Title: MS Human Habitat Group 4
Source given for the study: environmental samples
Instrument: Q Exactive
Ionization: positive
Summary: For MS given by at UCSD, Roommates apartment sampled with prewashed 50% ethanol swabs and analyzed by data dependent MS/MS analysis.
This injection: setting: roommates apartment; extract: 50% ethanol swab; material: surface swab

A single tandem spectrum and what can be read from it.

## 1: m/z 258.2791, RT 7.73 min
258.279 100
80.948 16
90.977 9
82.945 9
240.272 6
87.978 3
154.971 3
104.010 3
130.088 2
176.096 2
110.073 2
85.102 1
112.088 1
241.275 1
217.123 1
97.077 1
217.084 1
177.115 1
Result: Likely inorganic or metal-containing ion. A better scan would help confirm this. (p = 0.78)
